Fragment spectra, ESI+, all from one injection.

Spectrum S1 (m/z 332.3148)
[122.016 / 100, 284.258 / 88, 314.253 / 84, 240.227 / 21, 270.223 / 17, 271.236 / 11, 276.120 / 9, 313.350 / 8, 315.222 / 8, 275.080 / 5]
Ion formula probably C19H42NO3+. This scan alone may not settle the call. RT 21.4 min.

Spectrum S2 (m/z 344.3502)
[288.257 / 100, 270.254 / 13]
Ion formula probably C21H46NO2+. Much of the strong signal is not assigned to this ion. RT 21.8 min.

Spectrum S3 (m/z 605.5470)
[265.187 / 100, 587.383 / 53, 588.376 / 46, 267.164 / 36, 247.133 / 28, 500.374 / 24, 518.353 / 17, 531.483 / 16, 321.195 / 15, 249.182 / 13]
The ion is C39H73O4+. This scan alone may not settle the call. RT 20.7 min.

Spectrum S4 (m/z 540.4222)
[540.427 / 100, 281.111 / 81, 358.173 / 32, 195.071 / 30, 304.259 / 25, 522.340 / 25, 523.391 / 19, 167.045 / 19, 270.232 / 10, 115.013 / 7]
Ion formula probably C31H58NO6+. This scan alone may not settle the call. Much of the strong signal is not assigned to this ion. RT 21.0 min.

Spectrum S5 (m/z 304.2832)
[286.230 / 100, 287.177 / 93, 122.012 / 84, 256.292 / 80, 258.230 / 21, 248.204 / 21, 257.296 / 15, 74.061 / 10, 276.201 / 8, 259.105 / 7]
Ion formula probably C17H38NO3+. This scan alone may not settle the call. Much of the strong signal is not assigned to this ion. RT 21.4 min.

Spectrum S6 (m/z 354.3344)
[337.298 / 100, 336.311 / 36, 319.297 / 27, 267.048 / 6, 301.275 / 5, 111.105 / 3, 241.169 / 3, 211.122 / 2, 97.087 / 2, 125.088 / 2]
Ion formula probably C22H44NO2+. RT 21.2 min.

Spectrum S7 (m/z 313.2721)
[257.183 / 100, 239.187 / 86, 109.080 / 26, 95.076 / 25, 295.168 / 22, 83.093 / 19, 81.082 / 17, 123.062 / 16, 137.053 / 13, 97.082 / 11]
Ion formula probably C19H37O3+. This scan alone may not settle the call. Much of the strong signal is not assigned to this ion. RT 21.8 min.

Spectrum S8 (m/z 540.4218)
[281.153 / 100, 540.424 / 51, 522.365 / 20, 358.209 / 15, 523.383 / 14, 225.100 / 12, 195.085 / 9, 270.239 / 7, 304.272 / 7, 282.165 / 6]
Ion formula probably C31H58NO6+. RT 22.1 min.
Peaks: 540.424: C31H58NO6+ precursor; 281.153: C19H21O2+; 195.085: C7H15O6+

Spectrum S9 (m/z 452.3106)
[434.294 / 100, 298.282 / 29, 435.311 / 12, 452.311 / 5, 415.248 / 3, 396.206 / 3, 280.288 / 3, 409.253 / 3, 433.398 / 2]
Ion formula probably C22H47NO6P+. This scan alone may not settle the call. RT 22.0 min.

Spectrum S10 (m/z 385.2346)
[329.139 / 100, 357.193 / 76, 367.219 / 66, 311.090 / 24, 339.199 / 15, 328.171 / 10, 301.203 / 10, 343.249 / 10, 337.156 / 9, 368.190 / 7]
Ion formula probably C24H33O4+. This scan alone may not settle the call. Much of the strong signal is not assigned to this ion. RT 20.2 min.

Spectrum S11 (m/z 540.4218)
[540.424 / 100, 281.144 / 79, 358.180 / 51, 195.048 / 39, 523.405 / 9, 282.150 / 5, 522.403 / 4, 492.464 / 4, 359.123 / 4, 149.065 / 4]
Ion formula probably C31H58NO6+. This scan alone may not settle the call. Much of the strong signal is not assigned to this ion. RT 20.0 min.

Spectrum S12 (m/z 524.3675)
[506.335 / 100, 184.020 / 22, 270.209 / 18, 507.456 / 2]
Ion formula probably C26H55NO7P+. This scan alone may not settle the call. RT 21.3 min.

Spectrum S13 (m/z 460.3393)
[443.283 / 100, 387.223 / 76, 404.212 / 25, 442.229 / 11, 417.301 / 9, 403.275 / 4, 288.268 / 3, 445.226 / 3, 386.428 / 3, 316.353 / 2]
Ion formula probably C28H46NO4+. This scan alone may not settle the call. Much of the strong signal is not assigned to this ion. RT 21.2 min.

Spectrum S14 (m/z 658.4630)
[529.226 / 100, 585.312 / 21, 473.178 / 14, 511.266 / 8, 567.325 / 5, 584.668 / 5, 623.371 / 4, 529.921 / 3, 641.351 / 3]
The ion is C39H64NO7+. This scan alone may not settle the call. Much of the strong signal is not assigned to this ion. RT 21.7 min.

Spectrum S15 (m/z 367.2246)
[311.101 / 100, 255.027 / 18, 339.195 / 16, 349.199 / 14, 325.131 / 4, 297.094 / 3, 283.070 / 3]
Ion formula probably C24H31O3+. Another ion of the same compound would help confirm this. Much of the strong signal is not assigned to this ion. RT 20.0 min.

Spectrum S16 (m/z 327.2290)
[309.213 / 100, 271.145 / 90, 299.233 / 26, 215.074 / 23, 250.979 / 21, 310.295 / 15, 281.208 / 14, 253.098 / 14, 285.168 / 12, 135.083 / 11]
Ion formula probably C22H31O2+. This scan alone may not settle the call. Much of the strong signal is not assigned to this ion. RT 21.4 min.

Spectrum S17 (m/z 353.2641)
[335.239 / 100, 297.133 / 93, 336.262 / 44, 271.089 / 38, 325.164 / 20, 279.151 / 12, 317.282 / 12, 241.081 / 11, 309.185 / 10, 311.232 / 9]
Ion formula probably C19H38NaO4+. Another ion of the same compound would help confirm this. Much of the strong signal is not assigned to this ion. RT 22.3 min.

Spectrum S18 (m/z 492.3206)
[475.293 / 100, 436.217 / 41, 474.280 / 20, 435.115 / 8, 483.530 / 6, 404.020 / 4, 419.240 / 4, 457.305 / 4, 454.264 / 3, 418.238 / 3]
Ion formula probably C28H47NO4P+. Another ion of the same compound would help confirm this. RT 22.4 min.
Peaks: 475.293: C28H44O4P+ loss of NH3

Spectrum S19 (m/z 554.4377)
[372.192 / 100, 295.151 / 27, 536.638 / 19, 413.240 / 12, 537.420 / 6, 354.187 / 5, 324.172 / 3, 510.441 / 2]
Ion formula probably C32H60NO6+. This scan alone may not settle the call. Much of the strong signal is not assigned to this ion. RT 19.9 min.

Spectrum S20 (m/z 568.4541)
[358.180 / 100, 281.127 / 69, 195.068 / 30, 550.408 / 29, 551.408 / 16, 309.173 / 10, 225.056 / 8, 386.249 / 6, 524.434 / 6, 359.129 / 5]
Ion formula probably C33H62NO6+. This scan alone may not settle the call. RT 22.2 min.

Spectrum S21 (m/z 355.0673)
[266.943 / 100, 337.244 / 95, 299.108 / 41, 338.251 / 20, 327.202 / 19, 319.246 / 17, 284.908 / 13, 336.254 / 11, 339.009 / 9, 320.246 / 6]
Reads as siloxane background ion. This scan alone may not settle the call. RT 20.7 min.

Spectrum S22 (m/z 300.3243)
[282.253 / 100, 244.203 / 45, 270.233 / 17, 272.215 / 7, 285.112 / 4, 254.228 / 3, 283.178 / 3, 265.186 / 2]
The ion is C19H42NO+. This scan alone may not settle the call. Much of the strong signal is not assigned to this ion. RT 22.1 min.

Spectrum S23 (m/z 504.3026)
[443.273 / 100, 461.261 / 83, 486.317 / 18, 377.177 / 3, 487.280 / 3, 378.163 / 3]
Probably LPE 18:0, C23H48NO7P, as [M+Na]+. This scan alone may not settle the call. RT 22.1 min.
Peaks: 461.261: C21H43NaO7P+ loss of C2H5N

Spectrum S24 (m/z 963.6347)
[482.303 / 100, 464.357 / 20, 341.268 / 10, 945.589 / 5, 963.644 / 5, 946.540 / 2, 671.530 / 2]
Ion formula probably C46H97N2O14P2+. This scan alone may not settle the call. RT 22.1 min.

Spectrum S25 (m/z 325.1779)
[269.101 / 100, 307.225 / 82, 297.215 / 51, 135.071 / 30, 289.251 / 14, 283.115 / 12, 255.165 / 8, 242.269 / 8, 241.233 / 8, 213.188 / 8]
Ion formula probably C21H25O3+. This scan alone may not settle the call. Much of the strong signal is not assigned to this ion. RT 22.5 min.

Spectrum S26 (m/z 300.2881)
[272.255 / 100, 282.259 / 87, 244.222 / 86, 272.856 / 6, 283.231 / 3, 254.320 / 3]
The ion is C18H38NO2+. This scan alone may not settle the call. Much of the strong signal is not assigned to this ion. RT 21.0 min.

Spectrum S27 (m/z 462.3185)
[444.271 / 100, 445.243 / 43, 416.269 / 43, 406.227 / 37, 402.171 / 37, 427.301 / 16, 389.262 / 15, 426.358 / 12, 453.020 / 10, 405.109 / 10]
Ion formula probably C27H44NO5+. This scan alone may not settle the call. Much of the strong signal is not assigned to this ion. RT 21.6 min.

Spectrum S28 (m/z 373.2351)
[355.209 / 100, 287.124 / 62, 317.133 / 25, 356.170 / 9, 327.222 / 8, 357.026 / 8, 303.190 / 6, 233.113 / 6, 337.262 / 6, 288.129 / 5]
Ion formula probably C23H33O4+. This scan alone may not settle the call. Much of the strong signal is not assigned to this ion. RT 22.0 min.

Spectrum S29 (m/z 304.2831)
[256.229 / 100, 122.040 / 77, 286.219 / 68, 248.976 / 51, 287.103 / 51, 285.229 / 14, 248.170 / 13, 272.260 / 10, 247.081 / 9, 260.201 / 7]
Ion formula probably C17H38NO3+. RT 20.3 min.

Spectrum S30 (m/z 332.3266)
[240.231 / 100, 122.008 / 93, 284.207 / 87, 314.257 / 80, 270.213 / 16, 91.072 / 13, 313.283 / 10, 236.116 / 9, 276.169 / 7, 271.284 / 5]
Ion formula probably C23H42N+. This scan alone may not settle the call. RT 20.4 min.

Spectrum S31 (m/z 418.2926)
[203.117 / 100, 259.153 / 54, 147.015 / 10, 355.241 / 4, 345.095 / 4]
Ion formula probably C25H40NO4+. This scan alone may not settle the call. RT 20.9 min.

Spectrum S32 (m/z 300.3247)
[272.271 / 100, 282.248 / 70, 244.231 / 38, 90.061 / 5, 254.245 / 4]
The ion is C19H42NO+. This scan alone may not settle the call. RT 20.0 min.

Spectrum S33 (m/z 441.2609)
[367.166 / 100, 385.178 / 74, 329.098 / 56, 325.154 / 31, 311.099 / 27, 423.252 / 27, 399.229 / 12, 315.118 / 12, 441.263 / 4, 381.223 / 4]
The ion is C27H37O5+. This scan alone may not settle the call. Much of the strong signal is not assigned to this ion. RT 20.4 min.

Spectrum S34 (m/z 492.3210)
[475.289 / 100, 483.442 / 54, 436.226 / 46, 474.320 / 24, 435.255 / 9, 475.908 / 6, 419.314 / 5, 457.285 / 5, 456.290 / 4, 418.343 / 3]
Ion formula probably C28H47NO4P+. Another ion of the same compound would help confirm this. Much of the strong signal is not assigned to this ion. RT 21.4 min.

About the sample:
Source: Homo sapiens
Acquired on: LTQ Orbitrap Velos
Preparation in this study: Lipids extracted from infected cells; LC-MS on LTQ Orbitrap Velos in positive ionization mode.
Method: lipidomics, positive ionization, LTQ Orbitrap Velos
Strain: 2B4
Time: 36 h post-infection
Material: cells
Dose: MOI 5
Treatment: mock infection
Title: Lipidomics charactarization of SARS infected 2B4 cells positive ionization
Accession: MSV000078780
